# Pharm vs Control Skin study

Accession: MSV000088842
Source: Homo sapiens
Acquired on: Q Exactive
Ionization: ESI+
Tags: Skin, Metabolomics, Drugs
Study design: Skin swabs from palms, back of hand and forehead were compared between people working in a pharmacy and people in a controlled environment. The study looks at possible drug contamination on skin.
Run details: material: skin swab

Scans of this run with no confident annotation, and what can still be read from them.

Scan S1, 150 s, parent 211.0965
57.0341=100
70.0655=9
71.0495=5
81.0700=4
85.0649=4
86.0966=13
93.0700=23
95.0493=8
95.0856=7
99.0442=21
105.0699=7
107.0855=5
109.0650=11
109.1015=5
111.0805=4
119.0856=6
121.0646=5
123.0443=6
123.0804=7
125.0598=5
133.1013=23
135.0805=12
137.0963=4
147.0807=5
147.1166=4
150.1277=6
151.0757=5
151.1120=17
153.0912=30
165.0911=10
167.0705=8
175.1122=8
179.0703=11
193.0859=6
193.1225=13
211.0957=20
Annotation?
Neutral losses: CH4O to 179.0703, CH2O2 to 165.0911. Low-mass fragments fit 153.0912 C9H13O2+, 133.1013 C10H13+, 93.0700 C7H9+.

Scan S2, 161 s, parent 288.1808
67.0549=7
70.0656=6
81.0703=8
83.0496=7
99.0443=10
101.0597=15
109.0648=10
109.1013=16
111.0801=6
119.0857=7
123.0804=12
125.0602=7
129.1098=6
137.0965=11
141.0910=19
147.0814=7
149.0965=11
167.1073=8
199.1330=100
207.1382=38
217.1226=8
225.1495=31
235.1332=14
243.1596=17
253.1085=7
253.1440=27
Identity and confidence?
Neutral losses: H2O + NH3 to 253.1440, CH3NO to 243.1596. Ion C14H26NO5+, likely [M+NH4]+ of C14H22O5; structure open.

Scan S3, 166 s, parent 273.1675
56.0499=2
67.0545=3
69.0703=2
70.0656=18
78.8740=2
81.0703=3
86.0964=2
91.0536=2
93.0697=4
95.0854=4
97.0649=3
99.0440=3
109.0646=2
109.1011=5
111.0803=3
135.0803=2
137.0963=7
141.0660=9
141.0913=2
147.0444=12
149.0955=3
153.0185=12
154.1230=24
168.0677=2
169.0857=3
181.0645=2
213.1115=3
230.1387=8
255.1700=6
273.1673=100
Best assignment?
Low-mass fragments fit 154.1230 C9H16NO+, 109.1011 C8H13+, 70.0656 C4H8N+.

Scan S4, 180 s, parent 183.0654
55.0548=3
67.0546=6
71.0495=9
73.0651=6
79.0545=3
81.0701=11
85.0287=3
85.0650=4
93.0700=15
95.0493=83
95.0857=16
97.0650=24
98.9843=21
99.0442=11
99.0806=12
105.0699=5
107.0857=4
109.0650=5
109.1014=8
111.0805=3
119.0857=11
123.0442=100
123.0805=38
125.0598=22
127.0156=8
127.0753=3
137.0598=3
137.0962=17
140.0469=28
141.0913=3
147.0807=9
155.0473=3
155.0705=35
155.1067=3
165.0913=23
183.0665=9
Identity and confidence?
Neutral losses: CO to 155.0705, C2H4O2 to 123.0442, C3H2O3 to 97.0650. [M+H]+ of C9H10O4; a weak lead is Syringaldehyde, COc1cc(C=O)cc(OC)c1O or something close to it. Likely class: Phenols.
Possible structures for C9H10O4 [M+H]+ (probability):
Syringaldehyde, COc1cc(C=O)cc(OC)c1O (0.18)
other (0.82)

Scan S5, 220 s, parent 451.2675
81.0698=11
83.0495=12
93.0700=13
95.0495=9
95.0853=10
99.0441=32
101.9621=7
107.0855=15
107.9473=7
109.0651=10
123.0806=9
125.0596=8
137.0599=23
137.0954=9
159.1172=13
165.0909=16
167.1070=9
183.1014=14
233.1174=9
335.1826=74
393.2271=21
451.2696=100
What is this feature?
Low-mass fragments fit 137.0599 C8H9O2+, 107.0855 C8H11+, 99.0441 C5H7O2+.

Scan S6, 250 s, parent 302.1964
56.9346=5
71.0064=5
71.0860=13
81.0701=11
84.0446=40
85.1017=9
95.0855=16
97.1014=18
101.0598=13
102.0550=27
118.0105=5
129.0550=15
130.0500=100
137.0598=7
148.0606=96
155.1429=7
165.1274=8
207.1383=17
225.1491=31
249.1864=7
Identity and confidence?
Main product ions: 148.0606 C5H10NO4+, 130.0500 C5H8NO3+. [M+H]+ of C15H27NO5, probably Glu-C10:0, CCCCCCCCCC(=O)NC(CCC(=O)O)C(=O)O. Likely class: Carboxylic acids and derivatives.
Possible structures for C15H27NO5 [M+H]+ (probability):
Glu-C10:0, CCCCCCCCCC(=O)NC(CCC(=O)O)C(=O)O (0.76)
other (0.24)

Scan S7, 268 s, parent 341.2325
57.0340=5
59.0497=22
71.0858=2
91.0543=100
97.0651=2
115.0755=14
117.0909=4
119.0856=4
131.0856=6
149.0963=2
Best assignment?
Ion C19H33O5+, likely [M+H]+ of C19H32O5; structure open. Likely class: Benzene and substituted derivatives.

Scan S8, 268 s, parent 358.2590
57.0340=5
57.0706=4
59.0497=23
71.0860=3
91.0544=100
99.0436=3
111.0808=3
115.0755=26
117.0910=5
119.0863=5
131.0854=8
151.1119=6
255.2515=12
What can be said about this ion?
Peaks explained: 131.0854 C10H11+, 115.0755 C6H11O2+, 91.0544 C7H7+, 59.0497 C3H7O+. [M+NH4]+ of C19H32O5; a weak lead is 2-[2-[2-(2-phenylmethoxypropoxy)propoxy]propoxy]propan-1-ol, CC(CO)OCC(C)OCC(C)OCC(C)OCc1ccccc1 or something close to it. Likely class: Benzene and substituted derivatives.
Possible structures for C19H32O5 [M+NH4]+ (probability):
2-[2-[2-(2-phenylmethoxypropoxy)propoxy]propoxy]propan-1-ol, CC(CO)OCC(C)OCC(C)OCC(C)OCc1ccccc1 (0.39)
other (0.61)

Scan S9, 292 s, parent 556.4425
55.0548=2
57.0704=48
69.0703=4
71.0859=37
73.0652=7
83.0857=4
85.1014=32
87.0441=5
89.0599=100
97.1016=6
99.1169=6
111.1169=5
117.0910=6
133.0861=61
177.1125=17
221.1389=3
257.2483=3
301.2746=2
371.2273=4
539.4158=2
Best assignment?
Likely Octaethylene glycol monododecyl ether, CCCCCCCCCCCCOCCOCCOCCOCCOCCOCCOCCOCCO or a close isomer (C28H58O9, [M+NH4]+). Likely class: Organooxygen compounds.
Possible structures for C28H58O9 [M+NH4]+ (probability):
Octaethylene glycol monododecyl ether, CCCCCCCCCCCCOCCOCCOCCOCCOCCOCCOCCOCCO (0.74)
other (0.26)

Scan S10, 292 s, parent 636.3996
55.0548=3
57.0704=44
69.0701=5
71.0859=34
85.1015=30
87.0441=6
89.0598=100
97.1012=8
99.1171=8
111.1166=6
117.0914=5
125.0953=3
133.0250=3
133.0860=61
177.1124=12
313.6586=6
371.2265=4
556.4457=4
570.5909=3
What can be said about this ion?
Ion C28H62NO12S+, likely [M+NH4]+ of C28H58O12S; structure open. Likely class: Organic sulfuric acids and derivatives.
Possible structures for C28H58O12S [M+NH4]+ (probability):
CCCCCCCCCCCCOCCOCCOCCOCCOCCOCCOCCOCCOS(=O)(=O)O (0.50)
other (0.50)

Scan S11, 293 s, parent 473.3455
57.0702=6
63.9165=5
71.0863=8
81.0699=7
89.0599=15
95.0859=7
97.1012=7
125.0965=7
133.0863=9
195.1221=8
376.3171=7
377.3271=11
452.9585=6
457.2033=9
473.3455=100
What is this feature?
Ion C24H50NaO7+, likely [M+Na]+ of C24H50O7; structure open. This ion alone may not settle the call.

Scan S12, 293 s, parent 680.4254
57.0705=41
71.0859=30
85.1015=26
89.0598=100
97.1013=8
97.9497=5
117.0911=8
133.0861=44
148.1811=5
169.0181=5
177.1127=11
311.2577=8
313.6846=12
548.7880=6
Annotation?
[M+NH4]+ of C30H62O13S; a weak lead is CCCCCCCCCCCCOCCOCCOCCOCCOCCOCCOCCOCCOCCOS(=O)(=O)O or something close to it. Likely class: Organic sulfuric acids and derivatives.
Possible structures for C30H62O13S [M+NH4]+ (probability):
CCCCCCCCCCCCOCCOCCOCCOCCOCCOCCOCCOCCOCCOS(=O)(=O)O (0.54)
other (0.46)

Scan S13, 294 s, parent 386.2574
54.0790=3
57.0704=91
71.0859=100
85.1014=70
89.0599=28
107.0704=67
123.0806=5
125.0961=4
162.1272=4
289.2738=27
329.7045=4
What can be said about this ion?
Assigned ions: 289.2738 C17H37O3+, 107.0704 C4H11O3+, 89.0599 C4H9O2+, 85.1014 C6H13+, 71.0859 C5H11+, 57.0704 C4H9+. [M+NH4]+ of C17H36O6S; a weak lead is 2-(2-tridecoxyethoxy)ethyl hydrogen sulfate, CCCCCCCCCCCCCOCCOCCOS(=O)(=O)O or something close to it. Likely class: Organic sulfuric acids and derivatives.
Possible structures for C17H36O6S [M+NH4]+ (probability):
2-(2-tridecoxyethoxy)ethyl hydrogen sulfate, CCCCCCCCCCCCCOCCOCCOS(=O)(=O)O (0.39)
other (0.61)

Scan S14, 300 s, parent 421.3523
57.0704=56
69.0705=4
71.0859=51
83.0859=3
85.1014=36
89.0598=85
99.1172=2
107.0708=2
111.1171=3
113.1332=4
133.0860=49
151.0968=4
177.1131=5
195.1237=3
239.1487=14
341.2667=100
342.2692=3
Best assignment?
The ion is C23H49O6+. Likely class: Organooxygen compounds.

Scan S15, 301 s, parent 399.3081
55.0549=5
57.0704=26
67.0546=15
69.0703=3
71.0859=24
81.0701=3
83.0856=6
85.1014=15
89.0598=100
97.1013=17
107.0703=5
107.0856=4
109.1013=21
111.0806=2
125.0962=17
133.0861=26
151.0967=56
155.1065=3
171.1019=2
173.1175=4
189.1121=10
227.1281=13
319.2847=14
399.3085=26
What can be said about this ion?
Ion C21H44NaO5+, likely [M+Na]+ of C21H44O5; structure open. This ion alone may not settle the call.

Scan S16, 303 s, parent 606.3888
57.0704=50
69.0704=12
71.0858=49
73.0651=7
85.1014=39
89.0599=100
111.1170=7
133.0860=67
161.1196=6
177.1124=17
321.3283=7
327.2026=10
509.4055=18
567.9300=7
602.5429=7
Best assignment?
[M+NH4]+ of C27H56O11S; a weak lead is CCCCCCCCCCCCCOCCOCCOCCOCCOCCOCCOCCOS(=O)(=O)O or something close to it. Likely class: Organic sulfuric acids and derivatives.
Possible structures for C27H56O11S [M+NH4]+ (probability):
CCCCCCCCCCCCCOCCOCCOCCOCCOCCOCCOCCOS(=O)(=O)O (0.64)
other (0.36)
